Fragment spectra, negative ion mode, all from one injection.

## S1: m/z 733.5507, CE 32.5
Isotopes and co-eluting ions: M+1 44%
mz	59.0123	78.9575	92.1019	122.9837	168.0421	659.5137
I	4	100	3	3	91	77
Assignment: Composition C39H78N2O8P-; not identified further. It comes off at 3.1 min.

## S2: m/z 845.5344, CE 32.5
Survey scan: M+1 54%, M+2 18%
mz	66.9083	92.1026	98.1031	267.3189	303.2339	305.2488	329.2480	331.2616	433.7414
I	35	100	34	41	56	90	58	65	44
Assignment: Tentative composition C48H78O10P-. It comes off at 3.1 min.

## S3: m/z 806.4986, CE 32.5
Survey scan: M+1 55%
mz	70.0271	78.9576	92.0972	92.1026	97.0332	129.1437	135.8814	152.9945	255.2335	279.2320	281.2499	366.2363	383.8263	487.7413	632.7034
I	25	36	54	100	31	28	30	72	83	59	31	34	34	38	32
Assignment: Composition C44H73NO10P-; not identified further. This scan alone may not settle the call. Some main peaks are unassigned, so the spectrum may be mixed. It comes off at 3.1 min.

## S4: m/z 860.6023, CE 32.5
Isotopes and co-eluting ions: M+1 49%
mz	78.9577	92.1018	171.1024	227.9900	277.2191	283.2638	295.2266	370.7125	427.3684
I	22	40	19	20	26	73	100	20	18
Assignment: A weak lead: PC 36:2;O, C44H84NO9P, [M+CH3COO]-. This scan alone may not settle the call. Confidence 0.65. It comes off at 3.2 min.
Peaks: 171.1024: C9H15O3-; 227.9900: C4H7NO8P-; 283.2638: C18H35O2-; 295.2266: C18H31O3-

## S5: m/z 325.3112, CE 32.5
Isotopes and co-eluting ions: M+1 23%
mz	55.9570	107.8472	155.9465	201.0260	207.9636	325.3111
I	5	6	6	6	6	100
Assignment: Tentative composition C21H41O2-. It comes off at 3.2 min.

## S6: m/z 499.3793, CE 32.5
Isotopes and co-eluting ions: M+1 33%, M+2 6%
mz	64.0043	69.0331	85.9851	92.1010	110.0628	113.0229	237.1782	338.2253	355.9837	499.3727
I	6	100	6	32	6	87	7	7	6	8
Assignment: Composition C32H51O4-; not identified further. Some main peaks are unassigned, so the spectrum may be mixed. It comes off at 3.1 min.

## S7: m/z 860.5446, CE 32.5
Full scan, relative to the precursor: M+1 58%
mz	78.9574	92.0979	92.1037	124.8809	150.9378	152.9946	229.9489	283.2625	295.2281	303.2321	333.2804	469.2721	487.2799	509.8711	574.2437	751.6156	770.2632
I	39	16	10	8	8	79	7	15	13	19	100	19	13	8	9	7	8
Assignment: Composition C48H79NO10P-; not identified further. It comes off at 3.2 min.

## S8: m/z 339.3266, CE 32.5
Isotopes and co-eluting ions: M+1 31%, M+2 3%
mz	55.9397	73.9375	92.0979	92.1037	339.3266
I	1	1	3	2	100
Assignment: Tentative composition C22H43O2-. It comes off at 3.2 min.

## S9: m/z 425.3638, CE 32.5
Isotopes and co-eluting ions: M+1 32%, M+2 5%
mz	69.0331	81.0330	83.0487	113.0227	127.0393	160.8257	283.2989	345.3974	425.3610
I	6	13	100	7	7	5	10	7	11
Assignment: Likely formula C26H50O4 ([M-H]-, ion C26H49O4-). Some main peaks are unassigned, so the spectrum may be mixed. It comes off at 3.1 min.

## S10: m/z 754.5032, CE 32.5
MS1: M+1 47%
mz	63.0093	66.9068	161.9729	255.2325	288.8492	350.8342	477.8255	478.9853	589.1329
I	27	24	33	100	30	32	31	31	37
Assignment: Tentative composition C41H73NO9P-. This scan alone may not settle the call. Some main peaks are unassigned, so the spectrum may be mixed. It comes off at 3.1 min.

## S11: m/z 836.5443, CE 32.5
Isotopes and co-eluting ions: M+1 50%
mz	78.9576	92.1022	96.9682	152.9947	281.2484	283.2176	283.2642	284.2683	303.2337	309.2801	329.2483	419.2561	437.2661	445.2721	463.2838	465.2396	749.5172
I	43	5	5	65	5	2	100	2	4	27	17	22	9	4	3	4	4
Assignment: Composition C46H79NO10P-; not identified further. It comes off at 3.2 min.

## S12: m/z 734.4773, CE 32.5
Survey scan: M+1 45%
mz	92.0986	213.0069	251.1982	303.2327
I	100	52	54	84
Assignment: Tentative composition C41H69NO8P-. This scan alone may not settle the call. Some main peaks are unassigned, so the spectrum may be mixed. It comes off at 3.2 min.

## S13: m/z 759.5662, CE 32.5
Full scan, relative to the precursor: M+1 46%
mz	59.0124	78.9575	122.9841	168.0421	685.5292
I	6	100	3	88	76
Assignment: Composition C41H80N2O8P-; not identified further. It comes off at 3.2 min.

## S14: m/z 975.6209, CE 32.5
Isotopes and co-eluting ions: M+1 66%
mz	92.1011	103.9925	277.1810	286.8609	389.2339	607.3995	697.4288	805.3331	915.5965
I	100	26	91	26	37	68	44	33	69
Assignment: Tentative composition C58H87O12-. Another ion of the same compound would help confirm this. It comes off at 3.1 min.

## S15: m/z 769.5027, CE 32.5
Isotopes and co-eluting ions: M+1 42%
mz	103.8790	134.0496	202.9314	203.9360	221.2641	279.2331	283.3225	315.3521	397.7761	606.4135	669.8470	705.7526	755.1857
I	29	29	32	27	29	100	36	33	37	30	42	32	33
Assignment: Tentative composition C42H74O10P-. Some main peaks are unassigned, so the spectrum may be mixed. It comes off at 3.1 min.

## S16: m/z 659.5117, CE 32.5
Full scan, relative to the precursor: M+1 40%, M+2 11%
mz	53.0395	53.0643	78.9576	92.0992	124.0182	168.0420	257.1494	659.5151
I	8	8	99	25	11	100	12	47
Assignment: Probably SM 31:1;O2, C36H73N2O6P, as [M-H]-. It comes off at 3.1 min.

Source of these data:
Organism or sample type: Homo sapiens
Mass spectrometer: Thermo Q Exactive Orbitrap
Material: cultured CD34+-derived reticulocytes
Extract: MeOH:MeCN:H2O (5:3:2)
Method: lipidomics, negative mode
Project: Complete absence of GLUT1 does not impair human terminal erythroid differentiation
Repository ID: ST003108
